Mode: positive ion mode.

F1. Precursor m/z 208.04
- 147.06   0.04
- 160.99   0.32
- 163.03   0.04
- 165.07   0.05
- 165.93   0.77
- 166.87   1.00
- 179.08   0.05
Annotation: Reads as inorganic or metal-containing ion. (p = 0.80). Elutes at 20.0 min.

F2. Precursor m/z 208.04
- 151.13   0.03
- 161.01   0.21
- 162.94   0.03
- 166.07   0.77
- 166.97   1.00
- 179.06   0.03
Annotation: Reads as inorganic or metal-containing ion. This scan alone may not settle the call. (p = 0.78). Elutes at 20.0 min.

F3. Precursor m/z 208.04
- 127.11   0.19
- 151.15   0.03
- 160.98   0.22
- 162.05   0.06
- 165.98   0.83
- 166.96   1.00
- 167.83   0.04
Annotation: Reads as inorganic or metal-containing ion. This scan alone may not settle the call. (p = 0.78). Elutes at 20.0 min.

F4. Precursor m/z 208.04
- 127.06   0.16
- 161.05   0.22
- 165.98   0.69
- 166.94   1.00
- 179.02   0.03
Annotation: Reads as inorganic or metal-containing ion. This scan alone may not settle the call. (p = 0.74). Elutes at 20.0 min.

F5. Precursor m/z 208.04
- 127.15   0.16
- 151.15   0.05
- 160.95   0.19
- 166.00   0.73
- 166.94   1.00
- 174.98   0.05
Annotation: Reads as inorganic or metal-containing ion. This scan alone may not settle the call. (p = 0.73). Elutes at 20.0 min.

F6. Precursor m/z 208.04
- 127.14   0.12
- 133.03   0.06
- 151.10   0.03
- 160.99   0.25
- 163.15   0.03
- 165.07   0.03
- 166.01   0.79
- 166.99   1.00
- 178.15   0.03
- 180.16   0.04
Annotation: Reads as inorganic or metal-containing ion. This scan alone may not settle the call. (p = 0.72). Elutes at 20.0 min.

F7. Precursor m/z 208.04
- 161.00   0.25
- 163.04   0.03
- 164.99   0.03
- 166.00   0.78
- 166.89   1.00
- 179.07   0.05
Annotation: Reads as inorganic or metal-containing ion. This scan alone may not settle the call. (p = 0.78). Elutes at 20.1 min.

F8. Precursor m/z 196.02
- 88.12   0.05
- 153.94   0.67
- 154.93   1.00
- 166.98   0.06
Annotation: Reads as inorganic or metal-containing ion. (p = 0.80). Elutes at 20.1 min.

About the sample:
Source: Thalassiosira pseudonana
MS platform: Thermo Scientific LTQ FT Ultra
Sample metadata: method: reverse phase LC, LTQ FT Ultra, ESI positive; extract: 90:10 water:acetonitrile
Study: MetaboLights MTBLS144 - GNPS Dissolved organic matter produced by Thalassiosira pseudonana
Keywords: Thalassiosira pseudonana
